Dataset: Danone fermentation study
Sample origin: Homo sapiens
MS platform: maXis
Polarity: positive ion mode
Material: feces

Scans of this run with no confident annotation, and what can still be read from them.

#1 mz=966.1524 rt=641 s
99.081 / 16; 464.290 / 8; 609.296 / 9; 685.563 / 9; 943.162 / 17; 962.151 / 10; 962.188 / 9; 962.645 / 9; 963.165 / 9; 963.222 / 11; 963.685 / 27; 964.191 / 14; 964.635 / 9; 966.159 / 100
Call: By mass alone: 99.081 C6H11O+.

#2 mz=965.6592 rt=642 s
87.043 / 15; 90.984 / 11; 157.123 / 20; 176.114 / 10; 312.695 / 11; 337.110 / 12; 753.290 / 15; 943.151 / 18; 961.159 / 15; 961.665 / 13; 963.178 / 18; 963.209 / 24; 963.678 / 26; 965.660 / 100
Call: By mass alone: 157.123 C9H17O2+, 87.043 C4H7O2+.

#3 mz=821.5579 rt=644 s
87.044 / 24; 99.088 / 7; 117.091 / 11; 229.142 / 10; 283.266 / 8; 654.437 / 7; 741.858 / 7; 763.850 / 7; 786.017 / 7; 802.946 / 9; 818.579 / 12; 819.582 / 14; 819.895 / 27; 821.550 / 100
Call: By mass alone: 87.044 C4H7O2+.

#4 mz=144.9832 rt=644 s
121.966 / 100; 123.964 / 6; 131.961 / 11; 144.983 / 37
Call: Reads as inorganic or metal-containing ion. Estimated probability 0.80.

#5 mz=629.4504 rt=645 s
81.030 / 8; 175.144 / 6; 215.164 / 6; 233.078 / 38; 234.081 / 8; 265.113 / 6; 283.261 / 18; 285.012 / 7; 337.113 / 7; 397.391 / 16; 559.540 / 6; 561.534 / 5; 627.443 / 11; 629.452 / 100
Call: Best ion formula, uncertain: C37H61N2O6+. This scan alone may not settle the call.

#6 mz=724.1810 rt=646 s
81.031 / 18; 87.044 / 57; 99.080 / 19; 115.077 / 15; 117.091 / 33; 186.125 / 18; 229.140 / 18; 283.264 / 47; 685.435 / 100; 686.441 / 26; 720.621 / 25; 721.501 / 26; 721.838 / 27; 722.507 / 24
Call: By mass alone: 117.091 C6H13O2+, 87.044 C4H7O2+.

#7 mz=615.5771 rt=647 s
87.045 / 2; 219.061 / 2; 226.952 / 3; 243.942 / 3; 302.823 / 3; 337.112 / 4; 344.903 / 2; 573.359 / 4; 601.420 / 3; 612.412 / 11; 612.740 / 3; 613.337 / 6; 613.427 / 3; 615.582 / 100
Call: Best ion formula, uncertain: C38H76N2NaO2+. Another ion of the same compound would help confirm this.

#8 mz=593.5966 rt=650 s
309.324 / 16; 310.310 / 100 (C20H40NO+); 311.312 / 18; 327.336 / 18 (C20H43N2O+); 590.418 / 5; 590.754 / 4; 591.384 / 9; 593.599 / 64 (C38H77N2O2+ precursor)
Call: [M+H]+ of C38H76N2O2; a weak lead is CCCCCCCCCCCCCCCCCC(=O)NCCNC(=O)CCCCCCCCCCCCCCCCC or something close to it. This scan alone may not settle the call. Estimated probability 0.66.
Chance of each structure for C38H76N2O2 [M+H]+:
  CCCCCCCCCCCCCCCCCC(=O)NCCNC(=O)CCCCCCCCCCCCCCCCC (66%)
  CC(C)CCCCCCCCCCCCCCC(=O)NCCNC(=O)CCCCCCCCCCCCCCC(C)C (6%)
  none of these (28%)

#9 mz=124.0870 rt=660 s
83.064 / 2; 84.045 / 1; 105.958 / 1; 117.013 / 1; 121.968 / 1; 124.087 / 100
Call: Best ion formula, uncertain: C6H10N3+.

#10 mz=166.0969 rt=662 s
83.062 / 12; 124.086 / 100 (C6H10N3+); 125.072 / 7 (C6H9N2O+); 125.087 / 9; 148.087 / 21 (C8H10N3+); 150.103 / 7; 166.097 / 94 (C8H12N3O+ precursor)
Call: C8H12N3O+; most likely C8H11N3O as [M+H]+. No structure assigned. Estimated probability 0.87.
Chance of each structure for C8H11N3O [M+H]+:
  N-(2,5-dimethylpyrimidin-4-yl)acetamide, CC(=O)Nc1nc(C)ncc1C (in silico) (9%)
  CC(=O)Nc1cnc(C)nc1C (in silico) (4%)
  CC(=O)Nc1nc(C)cnc1C (in silico) (4%)
  none of these (83%)

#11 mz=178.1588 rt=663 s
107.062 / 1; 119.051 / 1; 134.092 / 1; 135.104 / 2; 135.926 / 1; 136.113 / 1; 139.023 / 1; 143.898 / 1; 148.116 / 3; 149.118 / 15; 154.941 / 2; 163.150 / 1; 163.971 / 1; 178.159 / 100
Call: Ion formula C12H20N+; adduct and structure open. This scan alone may not settle the call.

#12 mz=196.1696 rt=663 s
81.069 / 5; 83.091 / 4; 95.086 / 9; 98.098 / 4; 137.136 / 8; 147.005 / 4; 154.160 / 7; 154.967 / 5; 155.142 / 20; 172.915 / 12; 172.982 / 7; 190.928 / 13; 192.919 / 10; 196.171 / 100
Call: Best ion formula, uncertain: C12H22NO+.

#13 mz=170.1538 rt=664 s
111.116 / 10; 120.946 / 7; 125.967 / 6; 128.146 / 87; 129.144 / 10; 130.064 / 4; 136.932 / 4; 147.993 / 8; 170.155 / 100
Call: Ion formula C10H20NO+; adduct and structure open. This scan alone may not settle the call.

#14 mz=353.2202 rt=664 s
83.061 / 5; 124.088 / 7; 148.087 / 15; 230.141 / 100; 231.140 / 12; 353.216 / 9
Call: Formula candidates: C22H29N2O2+, score 0.09.

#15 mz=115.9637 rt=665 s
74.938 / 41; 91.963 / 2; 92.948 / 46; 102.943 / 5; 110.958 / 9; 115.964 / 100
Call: Reads as inorganic or metal-containing ion. Estimated probability 0.80.

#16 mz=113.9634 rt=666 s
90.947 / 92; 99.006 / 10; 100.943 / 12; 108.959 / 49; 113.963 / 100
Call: Reads as inorganic or metal-containing ion. Estimated probability 0.80.

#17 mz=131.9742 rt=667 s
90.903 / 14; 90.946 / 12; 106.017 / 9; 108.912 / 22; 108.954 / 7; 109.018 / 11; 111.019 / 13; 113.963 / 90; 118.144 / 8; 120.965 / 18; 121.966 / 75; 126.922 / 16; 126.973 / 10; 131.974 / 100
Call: Reads as inorganic or metal-containing ion. Estimated probability 0.80.

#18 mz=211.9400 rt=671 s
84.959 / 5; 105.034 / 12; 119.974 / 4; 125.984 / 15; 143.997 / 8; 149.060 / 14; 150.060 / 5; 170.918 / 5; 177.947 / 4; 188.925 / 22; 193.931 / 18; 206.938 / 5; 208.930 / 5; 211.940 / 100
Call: Reads as inorganic or metal-containing ion. Estimated probability 0.65.

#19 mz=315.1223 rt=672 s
105.033 / 12 (C7H5O+ benzoyl); 149.059 / 100 (C9H9O2+); 150.062 / 11
Call: [M+H]+ of C18H18O5, probably Diethylene glycol dibenzoate, O=C(OCCOCCOC(=O)c1ccccc1)c1ccccc1. This scan alone may not settle the call. Estimated probability 0.83.
Chance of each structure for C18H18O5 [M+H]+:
  Diethylene glycol dibenzoate, O=C(OCCOCCOC(=O)c1ccccc1)c1ccccc1 (83%)
  none of these (17%)

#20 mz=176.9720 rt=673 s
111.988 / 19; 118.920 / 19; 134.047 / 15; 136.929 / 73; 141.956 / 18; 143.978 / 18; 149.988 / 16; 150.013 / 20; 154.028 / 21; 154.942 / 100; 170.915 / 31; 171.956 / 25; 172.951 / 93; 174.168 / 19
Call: Reads as inorganic or metal-containing ion. Estimated probability 0.65.

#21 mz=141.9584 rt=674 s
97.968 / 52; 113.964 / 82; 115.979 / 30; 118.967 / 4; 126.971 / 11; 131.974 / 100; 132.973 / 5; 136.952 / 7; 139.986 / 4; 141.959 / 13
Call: Reads as inorganic or metal-containing ion. Estimated probability 0.80.

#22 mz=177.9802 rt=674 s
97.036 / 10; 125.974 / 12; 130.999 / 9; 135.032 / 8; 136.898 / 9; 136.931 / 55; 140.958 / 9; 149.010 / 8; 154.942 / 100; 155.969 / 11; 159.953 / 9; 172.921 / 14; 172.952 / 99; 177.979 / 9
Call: Reads as inorganic or metal-containing ion. Estimated probability 0.80.

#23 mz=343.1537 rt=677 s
105.033 / 36 (C7H5O+); 118.913 / 6; 163.074 / 100 (C10H11O2+); 164.079 / 11; 207.049 / 6; 276.900 / 7; 283.111 / 6; 286.872 / 6; 304.840 / 8; 317.185 / 7; 318.886 / 6; 319.885 / 6; 330.195 / 6; 341.257 / 8
Call: [M+H]+ of C20H22O5; best candidate, uncertain: Di(propylene glycol) dibenzoate, CC(COCC(C)OC(=O)c1ccccc1)OC(=O)c1ccccc1. Estimated probability 0.59.
Chance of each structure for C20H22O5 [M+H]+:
  Di(propylene glycol) dibenzoate, CC(COCC(C)OC(=O)c1ccccc1)OC(=O)c1ccccc1 (59%)
  2-(2-benzoyloxypropoxy)propyl benzoate, CC(COC(=O)c1ccccc1)OCC(C)OC(=O)c1ccccc1 (6%)
  3-(3-benzoyloxypropoxy)propyl benzoate, O=C(OCCCOCCCOC(=O)c1ccccc1)c1ccccc1 (5%)
  none of these (30%)

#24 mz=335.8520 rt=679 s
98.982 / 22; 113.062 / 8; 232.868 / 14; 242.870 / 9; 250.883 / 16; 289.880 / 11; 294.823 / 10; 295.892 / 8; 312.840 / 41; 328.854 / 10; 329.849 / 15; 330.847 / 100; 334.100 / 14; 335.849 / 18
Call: Reads as inorganic or metal-containing ion. Estimated probability 0.65.

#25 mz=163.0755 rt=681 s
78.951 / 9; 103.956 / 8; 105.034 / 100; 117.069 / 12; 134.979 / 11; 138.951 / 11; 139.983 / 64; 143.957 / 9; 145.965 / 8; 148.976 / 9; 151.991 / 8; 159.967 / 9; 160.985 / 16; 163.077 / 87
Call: Precursor loses CH2O2 to 117.069. By mass alone: 117.069 C9H9+.

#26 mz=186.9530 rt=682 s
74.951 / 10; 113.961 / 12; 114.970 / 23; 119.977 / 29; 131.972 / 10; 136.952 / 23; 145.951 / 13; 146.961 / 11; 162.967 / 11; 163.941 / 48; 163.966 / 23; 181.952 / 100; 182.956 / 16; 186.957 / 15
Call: Reads as inorganic or metal-containing ion. Estimated probability 0.65.

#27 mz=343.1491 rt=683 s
93.991 / 4; 105.033 / 15 (C7H5O+); 163.075 / 100 (C10H11O2+); 164.076 / 11; 260.844 / 4; 321.885 / 4
Call: Best ion formula, uncertain: C19H23N2O2S+. This scan alone may not settle the call. Estimated probability 0.71.

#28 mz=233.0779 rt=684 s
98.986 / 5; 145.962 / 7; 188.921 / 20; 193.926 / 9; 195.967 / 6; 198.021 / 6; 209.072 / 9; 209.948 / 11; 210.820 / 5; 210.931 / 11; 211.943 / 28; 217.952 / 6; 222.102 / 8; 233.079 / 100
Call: Best ion formula, uncertain: C11H14NaO4+. Another ion of the same compound would help confirm this.

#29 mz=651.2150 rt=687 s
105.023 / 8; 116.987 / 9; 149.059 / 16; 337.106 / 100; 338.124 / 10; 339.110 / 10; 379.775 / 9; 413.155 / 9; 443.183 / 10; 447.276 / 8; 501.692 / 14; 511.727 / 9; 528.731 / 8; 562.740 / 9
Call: Formula candidates: C31H36N2NaO12+, score 0.09.
